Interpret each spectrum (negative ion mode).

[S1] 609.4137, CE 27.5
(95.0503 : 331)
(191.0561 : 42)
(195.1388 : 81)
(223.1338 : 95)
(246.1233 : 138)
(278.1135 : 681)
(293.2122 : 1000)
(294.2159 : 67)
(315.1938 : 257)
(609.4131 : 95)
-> Small ions: 95.0503 C6H7O-.

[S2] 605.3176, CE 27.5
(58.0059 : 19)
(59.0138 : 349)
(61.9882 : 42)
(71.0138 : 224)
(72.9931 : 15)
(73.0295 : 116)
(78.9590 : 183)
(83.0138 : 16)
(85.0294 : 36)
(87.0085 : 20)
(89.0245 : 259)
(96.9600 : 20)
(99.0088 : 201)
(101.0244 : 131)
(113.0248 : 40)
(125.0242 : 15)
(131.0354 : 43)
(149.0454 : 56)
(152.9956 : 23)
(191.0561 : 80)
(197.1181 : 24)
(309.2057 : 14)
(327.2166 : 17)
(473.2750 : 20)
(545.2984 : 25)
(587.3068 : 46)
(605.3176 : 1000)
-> Ion formula probably C29H49O13-.
Assigned peaks: m/z 605.3176 C29H49O13- precursor; m/z 587.3068 C29H47O12- (H2O lost); m/z 545.2984 C27H45O11- (C2H4O2 lost); m/z 473.2750 C24H41O9-; m/z 197.1181 C11H17O3-; m/z 191.0561 C7H11O6-; m/z 149.0454 C5H9O5-; m/z 131.0354 C5H7O4-; m/z 125.0242 C6H5O3-; m/z 113.0248 C5H5O3-; m/z 101.0244 C4H5O3-; m/z 99.0088 C4H3O3-; m/z 89.0245 C3H5O3-; m/z 87.0085 C3H3O3-; m/z 85.0294 C4H5O2-; m/z 83.0138 C4H3O2-; m/z 73.0295 C3H5O2-; m/z 72.9931 C2HO3-; m/z 71.0138 C3H3O2-; m/z 59.0138 C2H3O2-

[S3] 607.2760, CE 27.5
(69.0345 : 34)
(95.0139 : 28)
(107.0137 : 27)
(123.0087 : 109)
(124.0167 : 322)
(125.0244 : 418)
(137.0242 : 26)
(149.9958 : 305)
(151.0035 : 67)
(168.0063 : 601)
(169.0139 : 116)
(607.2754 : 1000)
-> Ion formula probably C31H43O12-.
Assigned peaks: m/z 607.2754 C31H43O12- precursor; m/z 169.0139 C7H5O5-; m/z 168.0063 C7H4O5-•; m/z 137.0242 C7H5O3-; m/z 125.0244 C6H5O3-; m/z 124.0167 C6H4O3-•; m/z 95.0139 C5H3O2-; m/z 69.0345 C4H5O-

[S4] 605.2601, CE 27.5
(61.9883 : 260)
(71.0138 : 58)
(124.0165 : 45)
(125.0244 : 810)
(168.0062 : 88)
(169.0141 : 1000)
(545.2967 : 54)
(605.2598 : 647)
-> Ion formula probably C31H41O12-.
Assigned peaks: m/z 605.2598 C31H41O12- precursor; m/z 169.0141 C7H5O5-; m/z 125.0244 C6H5O3-; m/z 71.0138 C3H3O2-

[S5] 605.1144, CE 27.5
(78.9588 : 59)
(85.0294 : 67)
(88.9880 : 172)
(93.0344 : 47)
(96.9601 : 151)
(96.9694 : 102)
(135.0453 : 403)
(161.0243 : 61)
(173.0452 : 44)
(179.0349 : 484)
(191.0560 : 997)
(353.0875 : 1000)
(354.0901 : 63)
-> Ion C27H25O16-, likely [M-H]- of C27H26O16; structure open.
Assigned peaks: m/z 353.0875 C16H17O9-; m/z 191.0560 C7H11O6-; m/z 179.0349 C9H7O4-; m/z 173.0452 C7H9O5-; m/z 161.0243 C9H5O3-; m/z 135.0453 C8H7O2-; m/z 93.0344 C6H5O-; m/z 88.9880 C2HO4-; m/z 85.0294 C4H5O2-

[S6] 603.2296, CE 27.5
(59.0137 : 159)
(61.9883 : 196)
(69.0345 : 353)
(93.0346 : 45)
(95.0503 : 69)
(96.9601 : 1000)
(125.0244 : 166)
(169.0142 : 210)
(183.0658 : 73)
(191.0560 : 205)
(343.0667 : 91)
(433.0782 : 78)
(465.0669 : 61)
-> Small ions: 125.0244 C6H5O3-, 95.0503 C6H7O-, 69.0345 C4H5O-, 59.0137 C2H3O2-.

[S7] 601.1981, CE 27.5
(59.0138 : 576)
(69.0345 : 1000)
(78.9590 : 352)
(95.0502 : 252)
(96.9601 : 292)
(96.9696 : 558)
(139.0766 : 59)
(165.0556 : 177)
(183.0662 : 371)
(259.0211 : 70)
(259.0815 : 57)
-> Small ions: 95.0502 C6H7O-, 69.0345 C4H5O-, 59.0138 C2H3O2-.

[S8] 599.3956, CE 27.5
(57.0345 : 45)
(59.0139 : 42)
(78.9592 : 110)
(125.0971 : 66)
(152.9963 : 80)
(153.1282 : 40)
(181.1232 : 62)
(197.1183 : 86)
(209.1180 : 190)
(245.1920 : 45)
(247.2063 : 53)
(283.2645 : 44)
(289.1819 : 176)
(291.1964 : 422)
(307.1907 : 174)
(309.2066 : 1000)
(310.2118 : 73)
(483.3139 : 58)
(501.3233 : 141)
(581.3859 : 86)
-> Ion C36H55O7-, likely [M-H]- of C36H56O7; structure open.
Assigned peaks: m/z 581.3859 C36H53O6- (H2O lost); m/z 501.3233 C30H45O6- (C6H10O lost); m/z 483.3139 C30H43O5-; m/z 309.2066 C18H29O4-; m/z 291.1964 C18H27O3-; m/z 289.1819 C18H25O3-; m/z 283.2645 C18H35O2-; m/z 247.2063 C17H27O-; m/z 245.1920 C17H25O-; m/z 209.1180 C12H17O3-; m/z 197.1183 C11H17O3-; m/z 181.1232 C11H17O2-; m/z 153.1282 C10H17O-; m/z 125.0971 C8H13O-; m/z 59.0139 C2H3O2-; m/z 57.0345 C3H5O-

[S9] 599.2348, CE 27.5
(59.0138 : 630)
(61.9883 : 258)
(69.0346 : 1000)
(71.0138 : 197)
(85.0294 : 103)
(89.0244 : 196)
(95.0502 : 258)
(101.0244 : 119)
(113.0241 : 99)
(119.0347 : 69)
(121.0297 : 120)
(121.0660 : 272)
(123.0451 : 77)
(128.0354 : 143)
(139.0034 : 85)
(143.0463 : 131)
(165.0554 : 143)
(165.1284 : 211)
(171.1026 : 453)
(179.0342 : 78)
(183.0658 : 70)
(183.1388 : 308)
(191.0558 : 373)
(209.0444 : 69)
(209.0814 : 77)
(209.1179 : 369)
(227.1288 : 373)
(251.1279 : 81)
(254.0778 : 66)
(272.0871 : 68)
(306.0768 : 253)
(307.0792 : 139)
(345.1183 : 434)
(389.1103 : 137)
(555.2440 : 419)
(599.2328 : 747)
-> Ion formula probably C28H39O14-.
Assigned peaks: m/z 599.2328 C28H39O14- precursor; m/z 555.2440 C27H39O12- (CO2 lost); m/z 389.1103 C16H21O11-; m/z 227.1288 C12H19O4-; m/z 209.1179 C12H17O3-; m/z 209.0814 C11H13O4-; m/z 191.0558 C7H11O6-; m/z 183.1388 C11H19O2-; m/z 183.0658 C9H11O4-; m/z 171.1026 C9H15O3-; m/z 165.1284 C11H17O-; m/z 165.0554 C9H9O3-; m/z 123.0451 C7H7O2-; m/z 121.0660 C8H9O-; m/z 121.0297 C7H5O2-; m/z 119.0347 C4H7O4-; m/z 113.0241 C5H5O3-; m/z 101.0244 C4H5O3-; m/z 95.0502 C6H7O-; m/z 89.0244 C3H5O3-; m/z 85.0294 C4H5O2-; m/z 71.0138 C3H3O2-; m/z 69.0346 C4H5O-; m/z 59.0138 C2H3O2-

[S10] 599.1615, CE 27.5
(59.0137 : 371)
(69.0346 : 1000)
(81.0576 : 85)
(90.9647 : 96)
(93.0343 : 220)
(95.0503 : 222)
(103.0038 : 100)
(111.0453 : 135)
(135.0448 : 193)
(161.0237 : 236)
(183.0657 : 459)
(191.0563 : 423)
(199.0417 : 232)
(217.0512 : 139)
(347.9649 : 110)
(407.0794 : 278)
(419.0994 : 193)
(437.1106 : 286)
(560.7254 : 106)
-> Ion formula probably C26H31O16-.
Assigned peaks: m/z 437.1106 C20H21O11-; m/z 419.0994 C20H19O10-; m/z 217.0512 C12H9O4-; m/z 191.0563 C7H11O6-; m/z 183.0657 C9H11O4-; m/z 135.0448 C8H7O2-; m/z 111.0453 C6H7O2-; m/z 103.0038 C3H3O4-; m/z 95.0503 C6H7O-; m/z 93.0343 C6H5O-; m/z 69.0346 C4H5O-; m/z 59.0137 C2H3O2-

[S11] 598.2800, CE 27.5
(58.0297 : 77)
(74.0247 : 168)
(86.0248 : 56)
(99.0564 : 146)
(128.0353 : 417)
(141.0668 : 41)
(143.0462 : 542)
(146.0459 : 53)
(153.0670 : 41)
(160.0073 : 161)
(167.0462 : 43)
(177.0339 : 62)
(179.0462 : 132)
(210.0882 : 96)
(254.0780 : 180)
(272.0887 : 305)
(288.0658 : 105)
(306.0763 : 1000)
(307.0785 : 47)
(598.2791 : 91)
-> Ion C28H44N3O9S-, likely [M-H]- of C28H45N3O9S; structure open.
Assigned peaks: m/z 598.2791 C28H44N3O9S- precursor; m/z 306.0763 C10H16N3O6S-; m/z 288.0658 C10H14N3O5S-; m/z 272.0887 C10H14N3O6-; m/z 254.0780 C10H12N3O5-; m/z 210.0882 C9H12N3O3-; m/z 179.0462 C8H7N2O3-; m/z 177.0339 C5H9N2O3S-; m/z 167.0462 C7H7N2O3-; m/z 160.0073 C5H6NO3S-; m/z 153.0670 C7H9N2O2-; m/z 146.0459 C5H8NO4-; m/z 143.0462 C5H7N2O3-; m/z 141.0668 C6H9N2O2-; m/z 128.0353 C5H6NO3-; m/z 99.0564 C4H7N2O-; m/z 86.0248 C3H4NO2-; m/z 74.0247 C2H4NO2-; m/z 58.0297 C2H4NO-

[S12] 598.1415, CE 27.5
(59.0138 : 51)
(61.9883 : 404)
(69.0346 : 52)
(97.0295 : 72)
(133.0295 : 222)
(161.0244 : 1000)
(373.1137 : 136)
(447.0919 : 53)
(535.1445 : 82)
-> Small ions: 97.0295 C5H5O2-, 69.0346 C4H5O-, 59.0138 C2H3O2-.

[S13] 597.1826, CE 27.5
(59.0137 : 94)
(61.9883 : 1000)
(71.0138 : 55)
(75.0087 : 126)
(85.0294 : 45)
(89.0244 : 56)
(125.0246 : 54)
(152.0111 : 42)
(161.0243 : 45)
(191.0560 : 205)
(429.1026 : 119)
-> Small ions: 125.0246 C6H5O3-, 89.0244 C3H5O3-, 75.0087 C2H3O3-, 71.0138 C3H3O2-, 59.0137 C2H3O2-.

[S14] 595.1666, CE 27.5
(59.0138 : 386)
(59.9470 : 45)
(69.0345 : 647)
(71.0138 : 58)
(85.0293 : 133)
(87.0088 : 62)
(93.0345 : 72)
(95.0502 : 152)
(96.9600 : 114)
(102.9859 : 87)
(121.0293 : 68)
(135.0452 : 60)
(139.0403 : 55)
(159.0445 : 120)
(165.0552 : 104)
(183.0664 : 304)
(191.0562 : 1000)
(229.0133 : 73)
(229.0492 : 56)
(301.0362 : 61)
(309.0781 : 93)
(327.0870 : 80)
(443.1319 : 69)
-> Ion formula probably C27H31O15-.
Assigned peaks: m/z 327.0870 C18H15O6-; m/z 309.0781 C18H13O5-; m/z 301.0362 C15H9O7-; m/z 191.0562 C7H11O6-; m/z 183.0664 C9H11O4-; m/z 165.0552 C9H9O3-; m/z 159.0445 C10H7O2-; m/z 139.0403 C7H7O3-; m/z 135.0452 C8H7O2-; m/z 121.0293 C7H5O2-; m/z 95.0502 C6H7O-; m/z 93.0345 C6H5O-; m/z 87.0088 C3H3O3-; m/z 85.0293 C4H5O2-; m/z 71.0138 C3H3O2-; m/z 69.0345 C4H5O-; m/z 59.0138 C2H3O2-

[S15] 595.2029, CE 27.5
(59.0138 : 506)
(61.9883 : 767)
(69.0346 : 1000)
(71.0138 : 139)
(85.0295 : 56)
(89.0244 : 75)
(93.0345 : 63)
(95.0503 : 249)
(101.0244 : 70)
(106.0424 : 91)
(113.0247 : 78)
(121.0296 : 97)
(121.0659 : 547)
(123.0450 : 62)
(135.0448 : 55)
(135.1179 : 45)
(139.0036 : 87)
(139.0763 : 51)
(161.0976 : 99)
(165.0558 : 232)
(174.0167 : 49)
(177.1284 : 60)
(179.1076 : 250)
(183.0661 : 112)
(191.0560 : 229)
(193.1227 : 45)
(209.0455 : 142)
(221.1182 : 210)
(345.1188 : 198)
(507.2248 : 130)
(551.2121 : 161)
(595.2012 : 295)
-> Ion formula probably C28H35O14-.
Assigned peaks: m/z 595.2012 C28H35O14- precursor; m/z 507.2248 C26H35O10- (C2O4 lost); m/z 345.1188 C15H21O9-; m/z 221.1182 C13H17O3-; m/z 209.0455 C10H9O5-; m/z 191.0560 C7H11O6-; m/z 183.0661 C9H11O4-; m/z 179.1076 C11H15O2-; m/z 177.1284 C12H17O-; m/z 165.0558 C9H9O3-; m/z 161.0976 C11H13O-; m/z 139.0763 C8H11O2-; m/z 135.1179 C10H15-; m/z 135.0448 C8H7O2-; m/z 123.0450 C7H7O2-; m/z 121.0659 C8H9O-; m/z 121.0296 C7H5O2-; m/z 113.0247 C5H5O3-; m/z 101.0244 C4H5O3-; m/z 95.0503 C6H7O-; m/z 93.0345 C6H5O-; m/z 89.0244 C3H5O3-; m/z 85.0295 C4H5O2-; m/z 71.0138 C3H3O2-; m/z 69.0346 C4H5O-; m/z 59.0138 C2H3O2-

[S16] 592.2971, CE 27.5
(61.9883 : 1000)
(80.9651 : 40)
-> Candidate ion formulas, none certain: C28H50NO8S2- (87% of fragment height).

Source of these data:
Species named by the depositors: Nyssa sinensis
MS platform: Q Exactive
Dataset: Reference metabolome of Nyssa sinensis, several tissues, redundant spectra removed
